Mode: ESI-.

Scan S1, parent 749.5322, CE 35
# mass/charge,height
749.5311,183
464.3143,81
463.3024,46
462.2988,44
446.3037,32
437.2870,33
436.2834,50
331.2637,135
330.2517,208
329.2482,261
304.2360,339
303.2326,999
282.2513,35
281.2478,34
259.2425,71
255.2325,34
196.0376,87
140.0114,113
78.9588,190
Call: Lipid PE O-38:6 (C43H76NO7P, [M-H]-); chains and positions are not fixed. The selected precursor is its M+1 isotope peak. Observed at 1.2 min.

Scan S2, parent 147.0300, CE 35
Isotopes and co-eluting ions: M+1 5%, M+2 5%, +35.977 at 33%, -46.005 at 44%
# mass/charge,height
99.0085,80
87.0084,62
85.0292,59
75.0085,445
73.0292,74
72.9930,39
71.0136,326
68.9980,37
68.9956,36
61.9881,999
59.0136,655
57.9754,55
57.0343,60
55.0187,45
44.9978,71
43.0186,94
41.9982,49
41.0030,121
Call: Composition C5H7O5-; not identified further. Observed at 2.6 min.

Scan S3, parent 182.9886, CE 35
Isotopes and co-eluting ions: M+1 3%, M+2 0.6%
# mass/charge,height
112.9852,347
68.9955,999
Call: Composition C3HF6O2-; not identified further. This scan alone may not settle the call. Observed at 4.5 min.

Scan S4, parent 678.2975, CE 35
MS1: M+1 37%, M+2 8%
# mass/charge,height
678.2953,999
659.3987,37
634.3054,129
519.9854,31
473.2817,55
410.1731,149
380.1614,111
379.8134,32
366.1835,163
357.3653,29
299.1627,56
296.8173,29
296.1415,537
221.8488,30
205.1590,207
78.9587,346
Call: Formula candidates: C34H50NO9P2- (score 0.70, explains 81%). If right, neutral C34H51NO9P2, [M-H]-. Losses from the precursor: CO2 to 634.3054. Observed at 1.0 min.

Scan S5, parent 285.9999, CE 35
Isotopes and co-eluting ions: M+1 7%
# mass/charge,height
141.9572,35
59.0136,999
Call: Formula candidates: C5H10N3O7P2- (score 0.21, explains 82%). By mass alone: 59.0136 C2H3O2-. Observed at 5.3 min.

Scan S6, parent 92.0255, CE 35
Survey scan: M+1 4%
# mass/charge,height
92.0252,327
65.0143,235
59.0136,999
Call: C4H2N3-; most likely C4H3N3 as [M-H]-. No structure assigned. Some main peaks are unassigned, so the spectrum may be mixed. Observed at 5.6 min.

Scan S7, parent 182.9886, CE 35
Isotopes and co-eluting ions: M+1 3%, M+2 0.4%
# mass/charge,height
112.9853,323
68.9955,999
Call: Composition C3HF6O2-; not identified further. This scan alone may not settle the call. Observed at 3.2 min.

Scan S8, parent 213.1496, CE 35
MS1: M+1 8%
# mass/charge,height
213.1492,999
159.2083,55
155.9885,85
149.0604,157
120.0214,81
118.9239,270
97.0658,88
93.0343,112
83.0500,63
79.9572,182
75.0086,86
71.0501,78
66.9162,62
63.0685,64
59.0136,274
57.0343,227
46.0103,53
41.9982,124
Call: Ion formula probably C12H21O3-. Observed at 1.6 min.

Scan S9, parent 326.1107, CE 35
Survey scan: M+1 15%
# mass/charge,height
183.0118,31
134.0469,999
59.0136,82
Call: [M+CH3COO]- of C10H13N5O4, probably Adenosine, Nc1ncnc2c1ncn2C1OC(CO)C(O)C1O. Observed at 5.5 min.
Structure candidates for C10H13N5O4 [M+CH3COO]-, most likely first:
  Adenosine, Nc1ncnc2c1ncn2C1OC(CO)C(O)C1O: 0.72
  other: 0.28

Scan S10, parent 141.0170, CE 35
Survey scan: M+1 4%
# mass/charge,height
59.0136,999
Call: Reads as salt cluster ion (C4H6O4Na-). This scan alone may not settle the call. Observed at 3.0 min.

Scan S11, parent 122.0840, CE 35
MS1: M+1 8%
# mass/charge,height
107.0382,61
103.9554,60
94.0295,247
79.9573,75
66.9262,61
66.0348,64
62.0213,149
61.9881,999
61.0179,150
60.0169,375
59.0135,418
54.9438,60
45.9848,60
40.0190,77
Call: By mass alone: 66.0348 C4H4N-. Observed at 7.6 min.

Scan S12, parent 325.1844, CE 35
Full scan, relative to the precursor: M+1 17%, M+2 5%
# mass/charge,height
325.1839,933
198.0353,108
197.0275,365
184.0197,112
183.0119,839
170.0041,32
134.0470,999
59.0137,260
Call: Fragment formulas: 197.0275 C9H9O3S-, 183.0119 C8H7O3S-, 59.0137 C2H3O2-. C18H29O3S-; most likely C18H30O3S as [M-H]-. No structure assigned. Observed at 5.5 min.
Structure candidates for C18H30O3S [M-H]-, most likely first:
  3-dodecan-3-ylbenzenesulfonic acid, CCCCCCCCCC(CC)c1cccc(S(=O)(=O)O)c1: 0.16
  4-dodecan-3-ylbenzenesulfonic acid, CCCCCCCCCC(CC)c1ccc(S(=O)(=O)O)cc1: 0.12
  CCCCCCCCCCC(C)c1cccc(S(=O)(=O)O)c1 (in silico): 0.07
  4-dodecan-2-ylbenzenesulfonic acid, CCCCCCCCCCC(C)c1ccc(S(=O)(=O)O)cc1: 0.04
  other: 0.61

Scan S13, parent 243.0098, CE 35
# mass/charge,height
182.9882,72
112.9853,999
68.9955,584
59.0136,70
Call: Ion formula probably C5H5F6O4-. Observed at 4.6 min.
Structure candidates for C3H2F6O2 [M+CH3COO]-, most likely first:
  1,1,1,3,3,3-hexafluoropropane-2,2-diol, OC(O)(C(F)(F)F)C(F)(F)F: 0.55
  other: 0.45

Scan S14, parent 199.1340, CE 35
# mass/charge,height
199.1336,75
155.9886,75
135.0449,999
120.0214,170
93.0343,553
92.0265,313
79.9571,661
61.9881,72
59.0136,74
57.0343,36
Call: By mass alone: 59.0136 C2H3O2-. The spectrum may be mixed. Observed at 1.6 min.

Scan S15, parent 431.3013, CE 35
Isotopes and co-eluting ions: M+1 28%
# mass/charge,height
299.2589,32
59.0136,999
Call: Ion formula probably C23H43O7-. Observed at 1.2 min.

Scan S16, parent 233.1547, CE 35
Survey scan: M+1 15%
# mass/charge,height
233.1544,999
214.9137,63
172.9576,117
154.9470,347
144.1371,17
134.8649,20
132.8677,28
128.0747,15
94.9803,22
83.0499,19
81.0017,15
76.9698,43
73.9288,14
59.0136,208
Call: Ion formula probably C15H21O2-. This ion alone may not settle the call. Observed at 1.0 min.

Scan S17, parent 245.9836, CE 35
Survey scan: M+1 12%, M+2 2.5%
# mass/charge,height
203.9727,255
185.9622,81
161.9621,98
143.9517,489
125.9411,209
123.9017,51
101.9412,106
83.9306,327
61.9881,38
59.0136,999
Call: Reads as inorganic or metal-containing ion. Observed at 1.3 min.

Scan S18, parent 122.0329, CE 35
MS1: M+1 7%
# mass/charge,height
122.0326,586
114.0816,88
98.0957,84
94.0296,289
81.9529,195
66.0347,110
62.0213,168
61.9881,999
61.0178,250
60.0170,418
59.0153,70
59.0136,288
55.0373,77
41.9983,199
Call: Ion formula probably C7H5O2-. The selected precursor is its M+1 isotope peak. Observed at 3.8 min.

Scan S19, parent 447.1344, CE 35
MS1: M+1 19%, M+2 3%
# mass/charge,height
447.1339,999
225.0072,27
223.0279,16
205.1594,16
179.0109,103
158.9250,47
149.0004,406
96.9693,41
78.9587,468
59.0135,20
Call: Ion formula probably C19H29O8P2-. Observed at 3.7 min.
Structure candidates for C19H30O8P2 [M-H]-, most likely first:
  CC(C)(C)c1ccc(OP2(=O)OCC3(COP(=O)(O)OC3)CO2)c(C(C)(C)C)c1: 0.47
  other: 0.53

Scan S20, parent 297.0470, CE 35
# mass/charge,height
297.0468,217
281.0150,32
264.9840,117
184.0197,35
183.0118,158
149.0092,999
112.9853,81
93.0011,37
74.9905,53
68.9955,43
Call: Formula candidates: C10H17O6S2- (score 0.70, explains 78%). If right, neutral C10H18O6S2, [M-H]-. Assuming C10H17O6S2-: assigned ions: 183.0118 C8H7O3S-, 74.9905 C2H3OS-. Observed at 1.0 min.

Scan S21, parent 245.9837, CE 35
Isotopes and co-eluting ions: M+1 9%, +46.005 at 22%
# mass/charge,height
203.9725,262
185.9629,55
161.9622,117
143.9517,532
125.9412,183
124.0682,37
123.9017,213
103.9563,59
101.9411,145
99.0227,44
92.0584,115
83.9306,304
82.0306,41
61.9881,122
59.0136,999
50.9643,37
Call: Reads as inorganic or metal-containing ion. Observed at 5.1 min.

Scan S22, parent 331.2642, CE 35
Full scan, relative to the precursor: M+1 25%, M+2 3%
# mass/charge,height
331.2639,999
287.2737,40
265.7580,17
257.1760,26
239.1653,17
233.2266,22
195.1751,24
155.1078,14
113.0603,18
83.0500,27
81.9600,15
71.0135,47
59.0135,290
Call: Peaks explained: 287.2737 C21H35-, 71.0135 C3H3O2-, 59.0135 C2H3O2-. A weak lead: FA 22:4, C22H36O2, [M-H]-. Observed at 1.1 min.

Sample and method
Sample origin: Homo sapiens
Mass spectrometer: Thermo Orbitrap Fusion Lumos Tribrid
Study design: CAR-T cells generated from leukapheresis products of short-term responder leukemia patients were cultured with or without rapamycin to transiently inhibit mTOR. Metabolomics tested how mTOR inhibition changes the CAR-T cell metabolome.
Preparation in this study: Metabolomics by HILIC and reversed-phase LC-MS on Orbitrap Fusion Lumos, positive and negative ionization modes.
Method: HILIC negative mode
Treatment: rapamycin (mTOR inhibitor)
Health: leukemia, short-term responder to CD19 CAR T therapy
Material: CAR-T cells
Study: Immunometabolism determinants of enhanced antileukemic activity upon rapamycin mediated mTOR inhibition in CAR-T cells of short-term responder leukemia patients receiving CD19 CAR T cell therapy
